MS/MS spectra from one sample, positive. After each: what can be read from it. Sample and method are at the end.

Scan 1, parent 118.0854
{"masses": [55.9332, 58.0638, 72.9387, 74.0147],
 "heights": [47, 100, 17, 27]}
Best ion formula, uncertain: C5H12NO2+. (p = 0.84). RT 10 s.
Fragment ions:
  58.0638 C3H8N+ (loss of C2H4O2)

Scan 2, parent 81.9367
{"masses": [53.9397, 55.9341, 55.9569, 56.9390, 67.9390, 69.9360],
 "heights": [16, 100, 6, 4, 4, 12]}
Reads as inorganic or metal-containing ion. (p = 0.80). RT 17 s.

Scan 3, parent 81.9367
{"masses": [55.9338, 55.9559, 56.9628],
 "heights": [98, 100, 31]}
Reads as inorganic or metal-containing ion. (p = 0.80). RT 20 s.

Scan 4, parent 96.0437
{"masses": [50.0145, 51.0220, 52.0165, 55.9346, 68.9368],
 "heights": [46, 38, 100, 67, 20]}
Ion C5H6NO+, likely [M+H]+ of C5H5NO; structure open. (p = 0.88). RT 26 s.
Structure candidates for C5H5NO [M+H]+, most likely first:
  2-Pyridone, O=c1cccc[nH]1, p=34%
  pyran-4-imine, N=c1ccocc1, p=6%
  4-Pyridinol, O=c1cc[nH]cc1, p=5%
  3-hydroxypyridine, Oc1cccnc1, p=3%
  other, p=52%
Fragment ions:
  52.0165 C3H2N+ (loss of C2H4O)
  51.0220 C4H3+ (loss of CH3NO)

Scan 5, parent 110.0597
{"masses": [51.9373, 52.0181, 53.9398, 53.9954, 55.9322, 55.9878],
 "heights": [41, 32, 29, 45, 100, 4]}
Composition C6H8NO+; not identified further. This scan alone may not settle the call. Some main peaks are unassigned, so the spectrum may be mixed. RT 27 s.

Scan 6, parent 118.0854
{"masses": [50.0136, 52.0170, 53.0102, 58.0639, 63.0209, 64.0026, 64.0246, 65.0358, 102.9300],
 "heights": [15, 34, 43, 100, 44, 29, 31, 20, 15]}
Best ion formula, uncertain: C5H12NO2+. Some main peaks are unassigned, so the spectrum may be mixed. RT 31 s.

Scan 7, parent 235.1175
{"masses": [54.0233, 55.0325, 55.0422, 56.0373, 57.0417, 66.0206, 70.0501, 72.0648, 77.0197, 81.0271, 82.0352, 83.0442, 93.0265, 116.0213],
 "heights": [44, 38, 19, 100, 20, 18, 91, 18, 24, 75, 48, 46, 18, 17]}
Composition C11H15N4O2+; not identified further. This scan alone may not settle the call. Some main peaks are unassigned, so the spectrum may be mixed. RT 32 s.

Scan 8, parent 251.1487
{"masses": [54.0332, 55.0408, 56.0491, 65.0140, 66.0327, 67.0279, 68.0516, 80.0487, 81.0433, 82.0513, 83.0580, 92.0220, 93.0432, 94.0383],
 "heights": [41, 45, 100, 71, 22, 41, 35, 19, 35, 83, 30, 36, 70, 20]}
Small ions: 67.0279 C3H3N2+, 56.0491 C3H6N+, 54.0332 C3H4N+. Ranked ion formulas (unconfirmed): C12H19N4O2+ (71% of fragment height). RT 33 s.

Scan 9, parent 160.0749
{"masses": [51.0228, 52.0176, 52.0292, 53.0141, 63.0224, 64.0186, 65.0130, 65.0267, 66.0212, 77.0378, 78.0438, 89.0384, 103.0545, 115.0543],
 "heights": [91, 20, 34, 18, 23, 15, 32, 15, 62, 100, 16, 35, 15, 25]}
Best ion formula, uncertain: C10H10NO+. (p = 0.63). RT 35 s.
Fragment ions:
  115.0543 C9H7+ (loss of CH3NO)
  103.0545 C8H7+ (loss of C2H3NO)
  89.0384 C7H5+ (loss of C3H5NO)
  77.0378 C6H5+ (loss of C4H5NO)
  64.0186 C4H2N+ (loss of C6H8O)
  63.0224 C5H3+ (loss of C5H7NO)
  52.0176 C3H2N+ (loss of C7H8O)
  51.0228 C4H3+ (loss of C6H7NO)

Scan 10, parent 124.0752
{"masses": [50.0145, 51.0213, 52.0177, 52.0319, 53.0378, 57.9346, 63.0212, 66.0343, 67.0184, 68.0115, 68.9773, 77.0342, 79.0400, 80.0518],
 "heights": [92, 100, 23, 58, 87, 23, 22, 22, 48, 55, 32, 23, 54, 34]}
Ion C7H10NO+, likely [M+H]+ of C7H9NO; structure open. (p = 0.89). RT 39 s.
Fragment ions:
  68.0115 C3H2NO+ (loss of C4H8)
  67.0184 C4H3O+ (loss of C3H7N)
  66.0343 C4H4N+ (loss of C3H6O)
  63.0212 C5H3+ (loss of C2H7NO)
  53.0378 C4H5+ (loss of C3H5NO)
  51.0213 C4H3+ (loss of C3H7NO)

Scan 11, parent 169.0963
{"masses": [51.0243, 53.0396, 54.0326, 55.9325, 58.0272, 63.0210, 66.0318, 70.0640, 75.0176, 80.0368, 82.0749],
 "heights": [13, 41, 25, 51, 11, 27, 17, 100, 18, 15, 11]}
Ion C8H13N2O2+, likely [M+H]+ of C8H12N2O2; structure open. (p = 0.81). RT 41 s.
Fragment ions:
  70.0640 C4H8N+ (loss of C4H5NO2)
  58.0272 C2H4NO+ (loss of C6H9NO)
  54.0326 C3H4N+ (loss of C5H9NO2)
  53.0396 C4H5+ (loss of C4H8N2O2)
  51.0243 C4H3+ (loss of C4H10N2O2)

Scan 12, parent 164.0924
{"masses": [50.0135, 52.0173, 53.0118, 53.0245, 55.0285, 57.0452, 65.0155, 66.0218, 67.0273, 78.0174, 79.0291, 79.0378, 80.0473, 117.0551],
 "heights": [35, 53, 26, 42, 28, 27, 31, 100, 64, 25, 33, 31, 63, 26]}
Ion C7H10N5+, likely [M+H]+ of C7H9N5; structure open. (p = 0.84). RT 42 s.
Fragment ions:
  79.0291 C4H3N2+ (loss of C3H7N3)
  67.0273 C3H3N2+ (loss of C4H7N3)
  57.0452 C2H5N2+ (loss of C5H5N3)
  55.0285 C2H3N2+ (loss of C5H7N3)
  53.0118 C2HN2+ (loss of C5H9N3)
  52.0173 C3H2N+ (loss of C4H8N4)

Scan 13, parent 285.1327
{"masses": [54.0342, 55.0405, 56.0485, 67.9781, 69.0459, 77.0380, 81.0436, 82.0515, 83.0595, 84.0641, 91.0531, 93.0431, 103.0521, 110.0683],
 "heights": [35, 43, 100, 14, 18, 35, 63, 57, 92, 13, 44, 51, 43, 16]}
Small ions: 69.0459 C3H5N2+, 56.0485 C3H6N+, 54.0342 C3H4N+. RT 43 s.

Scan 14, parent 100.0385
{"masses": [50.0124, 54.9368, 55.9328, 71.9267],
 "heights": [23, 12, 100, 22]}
Composition C4H6NO2+; not identified further. This scan alone may not settle the call. Some main peaks are unassigned, so the spectrum may be mixed. RT 45 s.

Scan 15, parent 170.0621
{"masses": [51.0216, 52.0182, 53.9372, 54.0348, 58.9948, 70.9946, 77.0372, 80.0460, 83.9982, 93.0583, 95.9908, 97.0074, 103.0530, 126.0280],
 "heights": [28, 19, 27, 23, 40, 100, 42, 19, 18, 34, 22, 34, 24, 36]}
Composition C8H12NOS+; not identified further. This scan alone may not settle the call. (p = 0.93). RT 47 s.
Fragment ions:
  103.0530 C8H7+ (loss of H5NOS)
  95.9908 C4H2NS+ (loss of C4H10O)
  77.0372 C6H5+ (loss of C2H7NOS)
  70.9946 C3H3S+ (loss of C5H9NO)
  58.9948 C2H3S+ (loss of C6H9NO)
  54.0348 C3H4N+ (loss of C5H8OS)
  52.0182 C3H2N+ (loss of C5H10OS)
  51.0216 C4H3+ (loss of C4H9NOS)

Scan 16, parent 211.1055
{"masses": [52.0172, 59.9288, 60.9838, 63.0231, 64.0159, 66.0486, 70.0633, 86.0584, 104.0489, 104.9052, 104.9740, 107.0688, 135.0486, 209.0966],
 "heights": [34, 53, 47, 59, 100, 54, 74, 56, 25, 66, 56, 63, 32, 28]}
Best ion formula, uncertain: C10H15N2O3+. This scan alone may not settle the call. (p = 0.73). RT 47 s.
Fragment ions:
  107.0688 C4H11O3+ (loss of C6H4N2)
  104.0489 C7H6N+ (loss of C3H9NO3)
  86.0584 C4H8NO+ (loss of C6H7NO2)
  70.0633 C4H8N+ (loss of C6H7NO3)
  63.0231 C5H3+ (loss of C5H12N2O3)
  52.0172 C3H2N+ (loss of C7H13NO3)

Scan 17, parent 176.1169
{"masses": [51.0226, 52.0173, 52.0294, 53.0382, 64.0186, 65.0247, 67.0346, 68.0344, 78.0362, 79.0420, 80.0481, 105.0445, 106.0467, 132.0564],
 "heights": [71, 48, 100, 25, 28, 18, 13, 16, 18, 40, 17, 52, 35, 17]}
Ion C10H14N3+, likely [M+H]+ of C10H13N3; structure open. This scan alone may not settle the call. (p = 0.75). RT 49 s.
Fragment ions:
  132.0564 C7H6N3+ (loss of C3H8)
  105.0445 C6H5N2+ (loss of C4H9N)
  64.0186 C4H2N+ (loss of C6H12N2)
  53.0382 C4H5+ (loss of C6H9N3)
  52.0173 C3H2N+ (loss of C7H12N2)
  51.0226 C4H3+ (loss of C6H11N3)

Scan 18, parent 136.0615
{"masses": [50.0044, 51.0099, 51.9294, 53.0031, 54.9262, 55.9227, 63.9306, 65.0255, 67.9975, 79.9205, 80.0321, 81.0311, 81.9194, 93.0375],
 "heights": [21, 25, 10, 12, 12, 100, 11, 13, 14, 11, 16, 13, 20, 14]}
Best ion formula, uncertain: C5H6N5+. Some main peaks are unassigned, so the spectrum may be mixed. RT 52 s.

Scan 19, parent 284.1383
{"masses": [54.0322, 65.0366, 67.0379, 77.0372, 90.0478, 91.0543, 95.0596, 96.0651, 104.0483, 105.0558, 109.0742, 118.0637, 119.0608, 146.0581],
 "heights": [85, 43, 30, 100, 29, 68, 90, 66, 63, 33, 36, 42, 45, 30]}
Ion C16H18N3O2+, likely [M+H]+ of C16H17N3O2; structure open. (p = 0.83). RT 54 s.
Fragment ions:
  146.0581 C9H8NO+ (loss of C7H10N2O)
  119.0608 C7H7N2+ (loss of C9H11NO2)
  118.0637 C8H8N+ (loss of C8H10N2O2)
  109.0742 C6H9N2+ (loss of C10H9NO2)
  104.0483 C7H6N+ (loss of C9H12N2O2)
  95.0596 C5H7N2+ (loss of C11H11NO2)
  91.0543 C7H7+ (loss of C9H11N3O2)
  77.0372 C6H5+
  54.0322 C3H4N+

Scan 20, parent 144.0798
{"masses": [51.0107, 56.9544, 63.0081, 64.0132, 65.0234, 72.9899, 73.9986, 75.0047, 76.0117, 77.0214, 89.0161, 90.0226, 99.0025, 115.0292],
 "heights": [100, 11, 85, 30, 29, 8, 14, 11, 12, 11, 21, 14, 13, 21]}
Composition C10H10N+; not identified further. This scan alone may not settle the call. Some main peaks are unassigned, so the spectrum may be mixed. RT 55 s.

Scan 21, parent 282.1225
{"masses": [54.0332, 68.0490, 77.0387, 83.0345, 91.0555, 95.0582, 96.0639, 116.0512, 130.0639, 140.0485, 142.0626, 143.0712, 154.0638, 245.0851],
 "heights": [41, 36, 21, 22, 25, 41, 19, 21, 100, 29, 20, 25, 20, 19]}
Best ion formula, uncertain: C16H16N3O2+. (p = 0.60). RT 55 s.
Structure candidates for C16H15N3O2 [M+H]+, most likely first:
  Cc1cc(C)n(Cc2cc(C(=O)O)c3ccccc3n2)n1, p=10%
  other, p=90%
Fragment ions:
  154.0638 C11H8N+ (loss of C5H8N2O2)
  140.0485 C10H6N+ (loss of C6H10N2O2)
  130.0639 C9H8N+ (loss of C7H8N2O2)
  91.0555 C7H7+ (loss of C9H9N3O2)
  77.0387 C6H5+
  68.0490 C4H6N+
  54.0332 C3H4N+

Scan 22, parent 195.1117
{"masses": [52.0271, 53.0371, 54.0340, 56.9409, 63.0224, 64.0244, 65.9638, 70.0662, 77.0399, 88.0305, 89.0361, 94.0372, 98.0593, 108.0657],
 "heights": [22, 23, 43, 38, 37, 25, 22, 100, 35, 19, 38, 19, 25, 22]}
Best ion formula, uncertain: C10H15N2O2+. (p = 0.58). RT 58 s.
Fragment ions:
  98.0593 C5H8NO+ (loss of C5H7NO)
  77.0399 C6H5+ (loss of C4H10N2O2)
  70.0662 C4H8N+ (loss of C6H7NO2)
  63.0224 C5H3+ (loss of C5H12N2O2)
  54.0340 C3H4N+ (loss of C7H11NO2)
  53.0371 C4H5+ (loss of C6H10N2O2)

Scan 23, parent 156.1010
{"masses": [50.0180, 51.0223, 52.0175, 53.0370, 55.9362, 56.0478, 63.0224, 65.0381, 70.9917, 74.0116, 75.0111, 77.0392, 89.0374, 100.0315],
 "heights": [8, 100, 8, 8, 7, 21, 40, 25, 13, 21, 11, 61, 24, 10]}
Ion C8H14NO2+, likely [M+H]+ of C8H13NO2; structure open. (p = 0.84). RT 58 s.
Fragment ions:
  89.0374 C7H5+ (loss of CH9NO2)
  77.0392 C6H5+ (loss of C2H9NO2)
  65.0381 C5H5+ (loss of C3H9NO2)
  63.0224 C5H3+ (loss of C3H11NO2)
  56.0478 C3H6N+ (loss of C5H8O2)
  53.0370 C4H5+ (loss of C4H9NO2)
  52.0175 C3H2N+ (loss of C5H12O2)
  51.0223 C4H3+ (loss of C4H11NO2)

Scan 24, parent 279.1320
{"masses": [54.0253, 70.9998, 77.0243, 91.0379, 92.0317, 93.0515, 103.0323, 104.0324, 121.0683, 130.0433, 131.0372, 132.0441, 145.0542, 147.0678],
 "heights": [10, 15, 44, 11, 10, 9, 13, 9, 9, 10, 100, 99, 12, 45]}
Likely alpha-ribazole, Cc1cc2ncn(C3OC(CO)C(O)C3O)c2cc1C (C14H18N2O4, [M+H]+). Likely class: Nucleoside and nucleotide analogues. This scan alone may not settle the call. (p = 0.72). RT 58 s.
Structure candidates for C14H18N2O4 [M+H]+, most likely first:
  alpha-ribazole, Cc1cc2ncn(C3OC(CO)C(O)C3O)c2cc1C, p=72%
  2-(5,6-dimethylbenzimidazol-1-yl)oxane-3,4,5-triol, Cc1cc2ncn(C3OCC(O)C(O)C3O)c2cc1C, p=4%
  other, p=24%
Fragment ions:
  132.0441 C8H6NO+ (loss of C6H13NO3)
  104.0324 C3H6NO3+ (loss of C11H13NO)
  91.0379 C3H7O3+ (loss of C11H12N2O)
  77.0243 C2H5O3+

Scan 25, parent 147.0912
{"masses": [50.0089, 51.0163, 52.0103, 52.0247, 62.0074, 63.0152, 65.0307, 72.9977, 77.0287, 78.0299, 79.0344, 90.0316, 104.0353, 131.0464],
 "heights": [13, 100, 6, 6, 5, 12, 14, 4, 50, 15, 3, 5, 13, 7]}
Best ion formula, uncertain: C9H11N2+. Some main peaks are unassigned, so the spectrum may be mixed. RT 59 s.

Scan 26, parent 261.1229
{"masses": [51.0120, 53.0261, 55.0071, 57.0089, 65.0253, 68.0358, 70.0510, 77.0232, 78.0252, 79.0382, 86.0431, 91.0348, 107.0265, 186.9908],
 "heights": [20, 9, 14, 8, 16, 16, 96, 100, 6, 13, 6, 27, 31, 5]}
[M+H]+ of C14H16N2O3; probably cyclo(tyrosyl-prolyl), O=C1NC(Cc2ccc(O)cc2)C(=O)N2CCCC12 or a near isomer. This scan alone may not settle the call. (p = 0.86). RT 60 s.
Structure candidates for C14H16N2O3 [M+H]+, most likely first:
  cyclo(tyrosyl-prolyl), O=C1NC(Cc2ccc(O)cc2)C(=O)N2CCCC12, p=86%
  other, p=14%
Fragment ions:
  79.0382 C2H7O3+ (loss of C12H10N2)
  77.0232 C2H5O3+ (loss of C12H12N2)

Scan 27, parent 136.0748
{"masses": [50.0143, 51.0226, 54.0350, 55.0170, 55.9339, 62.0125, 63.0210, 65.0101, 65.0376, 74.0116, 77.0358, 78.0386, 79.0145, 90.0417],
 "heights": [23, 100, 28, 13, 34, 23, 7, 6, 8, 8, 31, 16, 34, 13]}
Best ion formula, uncertain: C8H10NO+. (p = 0.50). RT 61 s.
Fragment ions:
  65.0376 C5H5+ (loss of C3H5NO)
  55.0170 C3H3O+ (loss of C5H7N)
  54.0350 C3H4N+ (loss of C5H6O)
  51.0226 C4H3+ (loss of C4H7NO)

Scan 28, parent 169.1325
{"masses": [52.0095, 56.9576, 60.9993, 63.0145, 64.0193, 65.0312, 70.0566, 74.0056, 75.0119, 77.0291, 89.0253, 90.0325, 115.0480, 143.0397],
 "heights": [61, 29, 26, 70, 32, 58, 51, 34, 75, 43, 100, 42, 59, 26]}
Best ion formula, uncertain: C9H17N2O+. This ion alone may not settle the call. Some main peaks are unassigned, so the spectrum may be mixed. RT 64 s.

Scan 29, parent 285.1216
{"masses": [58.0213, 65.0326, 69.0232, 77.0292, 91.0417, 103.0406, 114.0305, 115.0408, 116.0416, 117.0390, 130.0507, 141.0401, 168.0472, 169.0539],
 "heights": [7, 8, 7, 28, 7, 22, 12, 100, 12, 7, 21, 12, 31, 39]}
Ion C14H18N2NaO3+, likely [M+Na]+ of C14H18N2O3; structure open. This ion alone may not settle the call. (p = 0.80). RT 64 s.
Fragment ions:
  130.0507 C5H8NO3+ (loss of C9H10NNa)
  114.0305 C6H5NNa+ (loss of C8H13NO3)

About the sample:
Organism: Antarctic bacteria
MS platform: Agilent QTOF
Medium: M2
Study: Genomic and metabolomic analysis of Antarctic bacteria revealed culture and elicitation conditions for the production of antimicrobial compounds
Tags: Metabolome, Antarctic, Bacteria
MassIVE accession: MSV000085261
